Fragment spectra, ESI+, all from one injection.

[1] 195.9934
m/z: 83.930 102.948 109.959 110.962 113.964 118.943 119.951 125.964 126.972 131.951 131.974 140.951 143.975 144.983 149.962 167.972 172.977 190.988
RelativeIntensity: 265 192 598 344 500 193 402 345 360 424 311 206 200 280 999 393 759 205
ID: Likely inorganic or metal-containing ion. Confidence 0.80. Observed at 0.6 min.

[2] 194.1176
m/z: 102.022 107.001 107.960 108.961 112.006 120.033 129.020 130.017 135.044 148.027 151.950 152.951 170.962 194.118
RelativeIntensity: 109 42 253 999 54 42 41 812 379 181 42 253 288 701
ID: The ion is C11H16NO2+. A better scan would help confirm this. Some main peaks are unassigned, so the spectrum may be mixed. Observed at 0.6 min.

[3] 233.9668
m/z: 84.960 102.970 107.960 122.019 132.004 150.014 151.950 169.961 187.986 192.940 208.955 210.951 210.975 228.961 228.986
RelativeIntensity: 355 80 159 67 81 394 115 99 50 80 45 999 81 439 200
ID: Likely inorganic or metal-containing ion. Confidence 0.80. Observed at 0.6 min.

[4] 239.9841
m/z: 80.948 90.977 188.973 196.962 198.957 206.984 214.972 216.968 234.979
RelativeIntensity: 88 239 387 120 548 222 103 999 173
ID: Likely inorganic or metal-containing ion. Confidence 0.80. Observed at 0.6 min.

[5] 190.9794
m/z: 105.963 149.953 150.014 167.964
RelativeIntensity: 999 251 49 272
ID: Likely inorganic or metal-containing ion. Confidence 0.80. Observed at 0.6 min.

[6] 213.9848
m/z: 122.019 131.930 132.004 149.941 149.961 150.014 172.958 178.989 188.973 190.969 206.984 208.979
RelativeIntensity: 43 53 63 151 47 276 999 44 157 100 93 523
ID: Likely inorganic or metal-containing ion. Confidence 0.80. Observed at 0.6 min.

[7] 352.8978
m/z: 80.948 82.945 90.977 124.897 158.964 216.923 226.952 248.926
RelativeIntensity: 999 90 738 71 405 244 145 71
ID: Likely inorganic or metal-containing ion. Confidence 0.80. Observed at 0.6 min.

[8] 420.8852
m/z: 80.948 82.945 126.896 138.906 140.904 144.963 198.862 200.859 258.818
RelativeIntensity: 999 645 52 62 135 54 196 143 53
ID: Likely inorganic or metal-containing ion. Confidence 0.80. Observed at 0.6 min.

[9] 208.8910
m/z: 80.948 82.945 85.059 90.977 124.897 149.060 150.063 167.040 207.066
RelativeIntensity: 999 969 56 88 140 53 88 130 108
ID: Likely inorganic or metal-containing ion. Confidence 0.80. Observed at 0.7 min.

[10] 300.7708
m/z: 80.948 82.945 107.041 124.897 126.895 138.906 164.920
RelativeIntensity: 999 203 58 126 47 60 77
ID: Likely inorganic or metal-containing ion. Confidence 0.80. Observed at 0.8 min.

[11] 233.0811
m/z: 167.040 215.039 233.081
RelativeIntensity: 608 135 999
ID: Tentative composition C13H13O4+. Another ion of the same compound would help confirm this. Observed at 0.8 min.

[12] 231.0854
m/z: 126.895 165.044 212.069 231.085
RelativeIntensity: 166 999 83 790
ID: Tentative composition C9H12N4NaO2+. Another ion of the same compound would help confirm this. Some main peaks are unassigned, so the spectrum may be mixed. Observed at 0.8 min.

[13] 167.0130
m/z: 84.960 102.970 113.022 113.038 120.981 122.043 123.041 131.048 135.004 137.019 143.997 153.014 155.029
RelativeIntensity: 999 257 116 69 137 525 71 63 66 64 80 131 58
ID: Likely inorganic or metal-containing ion. A better scan would help confirm this. Confidence 0.78. Observed at 0.8 min.

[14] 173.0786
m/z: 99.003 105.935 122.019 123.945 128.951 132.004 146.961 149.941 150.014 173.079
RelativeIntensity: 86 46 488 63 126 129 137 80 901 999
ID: Tentative composition C6H14NaO4+. A better scan would help confirm this. Some main peaks are unassigned, so the spectrum may be mixed. Observed at 0.9 min.

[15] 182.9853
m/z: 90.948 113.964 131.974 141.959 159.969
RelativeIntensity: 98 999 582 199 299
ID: Likely inorganic or metal-containing ion. Confidence 0.80. Observed at 0.9 min.

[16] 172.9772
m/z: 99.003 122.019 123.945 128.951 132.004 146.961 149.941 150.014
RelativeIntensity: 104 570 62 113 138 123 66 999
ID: Likely inorganic or metal-containing ion. Confidence 0.80. Observed at 0.9 min.

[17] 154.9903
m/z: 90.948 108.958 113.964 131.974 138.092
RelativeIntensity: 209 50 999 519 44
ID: Likely inorganic or metal-containing ion. Confidence 0.80. Observed at 1.0 min.

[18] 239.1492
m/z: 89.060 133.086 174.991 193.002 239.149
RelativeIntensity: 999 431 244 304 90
annotation: [C4H9O2+] [C6H13O3+] - - [precursor]
ID: [M+H]+ of C10H22O6; best candidate, uncertain: pentaethylene glycol, OCCOCCOCCOCCOCCO. Confidence 0.52. Observed at 1.0 min.
Candidates for C10H22O6 [M+H]+, with the chance of each: pentaethylene glycol, OCCOCCOCCOCCOCCO (52%); not listed (48%)

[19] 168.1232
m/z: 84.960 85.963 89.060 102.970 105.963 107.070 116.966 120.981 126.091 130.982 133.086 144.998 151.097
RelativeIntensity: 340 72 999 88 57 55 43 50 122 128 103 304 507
annotation: - - [C4H9O2+ (*CCOCCO)] - - [C4H11O3+ (*OCCOCCO)] - - - - [C6H13O3+ (H2O + NH3 lost)] - [C6H15O4+ (NH3 lost)]
ID: [M+NH4]+ of C6H14O4, probably Triethylene glycol, OCCOCCOCCO. Likely class: Organooxygen compounds. Confidence 0.80. Observed at 1.0 min.
Candidates for C6H14O4 [M+NH4]+, with the chance of each: Triethylene glycol, OCCOCCOCCO (80%); not listed (20%)

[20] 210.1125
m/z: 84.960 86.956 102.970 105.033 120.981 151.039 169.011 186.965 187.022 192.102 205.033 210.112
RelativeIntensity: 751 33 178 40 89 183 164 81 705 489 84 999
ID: Tentative composition C11H16NO3+. Some main peaks are unassigned, so the spectrum may be mixed. Observed at 1.0 min.

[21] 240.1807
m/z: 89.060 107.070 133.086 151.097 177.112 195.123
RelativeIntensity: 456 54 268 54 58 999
annotation: [C4H9O2+] [C4H11O3+ (*OCCOCCO)] - [C6H15O4+ (*OCCOCCOCCO)] [C8H17O4+ (C2H9NO lost)] [C8H19O5+ (C2H7N lost)]
ID: [M+NH4]+ of C10H22O5, probably 3,6,9,12-Tetraoxatetradecan-1-ol, CCOCCOCCOCCOCCO. Likely class: Organooxygen compounds. Confidence 0.73. Observed at 1.1 min.
Candidates for C10H22O5 [M+NH4]+, with the chance of each: 3,6,9,12-Tetraoxatetradecan-1-ol, CCOCCOCCOCCOCCO (73%); not listed (27%)

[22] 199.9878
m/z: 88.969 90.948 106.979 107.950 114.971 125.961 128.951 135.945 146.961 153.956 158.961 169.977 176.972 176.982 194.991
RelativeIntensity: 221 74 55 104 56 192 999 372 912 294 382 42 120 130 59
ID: Likely inorganic or metal-containing ion. Confidence 0.80. Observed at 1.1 min.

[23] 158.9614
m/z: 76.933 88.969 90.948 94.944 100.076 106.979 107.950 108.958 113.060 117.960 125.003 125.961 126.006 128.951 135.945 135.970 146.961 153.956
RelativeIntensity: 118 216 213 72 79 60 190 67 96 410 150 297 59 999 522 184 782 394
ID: Likely inorganic or metal-containing ion. Confidence 0.80. Observed at 1.1 min.

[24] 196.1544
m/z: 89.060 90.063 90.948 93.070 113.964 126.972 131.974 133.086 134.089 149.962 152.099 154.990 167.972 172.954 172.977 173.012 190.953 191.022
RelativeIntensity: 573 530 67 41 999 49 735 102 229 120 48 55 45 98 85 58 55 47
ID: Likely inorganic or metal-containing ion. A better scan would help confirm this. Confidence 0.78. Observed at 1.2 min.

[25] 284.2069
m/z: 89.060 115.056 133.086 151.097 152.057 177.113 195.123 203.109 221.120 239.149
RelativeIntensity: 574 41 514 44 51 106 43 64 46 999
annotation: [C4H9O2+] - [C6H13O3+] [C6H15O4+] - - [C8H19O5+ (C4H11NO lost)] - - [C10H23O6+ (C2H7N lost)]
ID: [M+NH4]+ of C12H26O6; best candidate, uncertain: 3,6,9,12,15-Pentaoxaheptadecan-1-ol, CCOCCOCCOCCOCCOCCO. Likely class: Organooxygen compounds. Confidence 0.54. Observed at 1.3 min.
Candidates for C12H26O6 [M+NH4]+, with the chance of each: 3,6,9,12,15-Pentaoxaheptadecan-1-ol, CCOCCOCCOCCOCCOCCO (54%); not listed (46%)

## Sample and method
Acquired on: Q Exactive
Study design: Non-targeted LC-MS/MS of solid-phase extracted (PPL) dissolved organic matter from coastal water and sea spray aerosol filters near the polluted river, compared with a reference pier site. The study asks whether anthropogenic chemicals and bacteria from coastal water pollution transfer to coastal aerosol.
Sample: run type: blank
Project: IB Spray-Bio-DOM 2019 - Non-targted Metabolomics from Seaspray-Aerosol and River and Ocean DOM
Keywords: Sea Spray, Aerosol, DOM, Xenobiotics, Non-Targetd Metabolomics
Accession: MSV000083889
